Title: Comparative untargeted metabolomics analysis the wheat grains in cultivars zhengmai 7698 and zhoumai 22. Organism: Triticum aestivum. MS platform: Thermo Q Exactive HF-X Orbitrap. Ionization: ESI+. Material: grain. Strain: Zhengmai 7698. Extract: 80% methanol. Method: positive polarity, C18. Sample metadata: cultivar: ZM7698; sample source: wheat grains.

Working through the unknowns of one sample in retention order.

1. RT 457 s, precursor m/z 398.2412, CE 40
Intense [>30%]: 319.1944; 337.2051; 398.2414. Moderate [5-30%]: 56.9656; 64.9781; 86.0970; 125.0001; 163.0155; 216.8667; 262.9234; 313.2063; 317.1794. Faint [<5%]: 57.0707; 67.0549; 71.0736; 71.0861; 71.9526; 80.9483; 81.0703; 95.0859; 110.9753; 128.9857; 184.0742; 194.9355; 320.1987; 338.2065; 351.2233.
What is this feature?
Fragments with one fitting formula: 95.0859 C7H11+, 86.0970 C5H12N+, 57.0707 C4H9+. No confident formula. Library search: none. The spectrum may be mixed.

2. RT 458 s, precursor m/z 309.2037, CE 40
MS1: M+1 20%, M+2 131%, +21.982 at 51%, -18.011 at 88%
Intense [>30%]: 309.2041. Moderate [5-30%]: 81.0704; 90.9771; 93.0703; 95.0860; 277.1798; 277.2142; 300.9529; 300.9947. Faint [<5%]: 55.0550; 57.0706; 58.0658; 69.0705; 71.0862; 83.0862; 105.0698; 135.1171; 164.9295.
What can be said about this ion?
Ion formula probably C16H30NaO4+. This spectrum alone may not be enough to confirm it.

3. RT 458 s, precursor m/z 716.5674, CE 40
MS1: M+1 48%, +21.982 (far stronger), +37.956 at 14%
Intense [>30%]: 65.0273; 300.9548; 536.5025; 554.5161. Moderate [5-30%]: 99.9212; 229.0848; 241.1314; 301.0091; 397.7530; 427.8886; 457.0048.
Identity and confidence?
Ion formula probably C40H78NO9+.

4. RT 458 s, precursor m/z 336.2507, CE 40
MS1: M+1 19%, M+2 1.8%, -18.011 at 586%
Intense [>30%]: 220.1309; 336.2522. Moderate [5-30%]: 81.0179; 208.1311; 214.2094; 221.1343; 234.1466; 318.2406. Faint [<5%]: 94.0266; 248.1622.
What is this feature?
Ranked ion formulas (unconfirmed): C15H34N3O5+, score 0.29; C18H35NNaO3+, score 0.08. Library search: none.

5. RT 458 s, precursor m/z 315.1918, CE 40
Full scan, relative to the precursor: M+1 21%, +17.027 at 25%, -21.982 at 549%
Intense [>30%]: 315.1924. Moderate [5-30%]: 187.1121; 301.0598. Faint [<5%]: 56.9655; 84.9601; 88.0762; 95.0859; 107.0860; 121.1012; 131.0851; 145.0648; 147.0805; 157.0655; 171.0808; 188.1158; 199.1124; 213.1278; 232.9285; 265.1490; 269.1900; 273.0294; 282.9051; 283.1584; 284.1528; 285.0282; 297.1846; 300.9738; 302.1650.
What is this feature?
Fragments with one fitting formula: 121.1012 C9H13+, 95.0859 C7H11+, 88.0762 C4H10NO+. No confident formula. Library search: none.

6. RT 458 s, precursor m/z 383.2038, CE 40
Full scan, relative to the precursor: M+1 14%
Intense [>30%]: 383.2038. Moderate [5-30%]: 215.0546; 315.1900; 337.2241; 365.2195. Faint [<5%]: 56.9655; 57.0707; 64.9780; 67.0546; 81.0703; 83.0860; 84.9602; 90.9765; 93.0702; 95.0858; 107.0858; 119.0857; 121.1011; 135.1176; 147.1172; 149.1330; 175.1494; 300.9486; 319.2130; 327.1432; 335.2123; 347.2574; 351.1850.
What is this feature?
Ion formula probably C18H32NaO7+. This scan alone may not settle the call.

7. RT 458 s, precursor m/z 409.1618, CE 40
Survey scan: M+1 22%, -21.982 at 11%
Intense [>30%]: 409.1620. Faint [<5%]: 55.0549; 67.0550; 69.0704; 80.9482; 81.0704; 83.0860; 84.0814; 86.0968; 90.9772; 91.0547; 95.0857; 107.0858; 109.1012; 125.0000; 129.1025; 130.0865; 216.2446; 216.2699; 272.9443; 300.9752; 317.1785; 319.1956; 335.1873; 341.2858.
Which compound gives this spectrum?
Fragments with one fitting formula: 130.0865 C6H12NO2+, 129.1025 C6H13N2O+, 109.1012 C8H13+, 107.0858 C8H11+, 95.0857 C7H11+, 91.0547 C7H7+, 86.0968 C5H12N+, 84.0814 C5H10N+, 83.0860 C6H11+, 81.0704 C6H9+, 69.0704 C5H9+, 67.0550 C5H7+, 55.0549 C4H7+. Commonly read as 91.0547 (benzyl or tropylium), 86.0968 (leucine or isoleucine immonium), 84.0814 (lysine or pipecolate immonium), though other structures fit. No confident formula. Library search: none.

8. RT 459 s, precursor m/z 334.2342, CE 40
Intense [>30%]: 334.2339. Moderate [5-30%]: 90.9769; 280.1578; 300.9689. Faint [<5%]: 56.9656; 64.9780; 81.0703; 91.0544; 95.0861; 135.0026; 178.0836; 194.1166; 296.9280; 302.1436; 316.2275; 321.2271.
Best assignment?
Fragments with one fitting formula: 95.0861 C7H11+, 91.0544 C7H7+, 81.0703 C6H9+. Commonly read as 91.0544 (benzyl or tropylium), though other structures fit. No confident formula. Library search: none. The spectrum may be mixed.
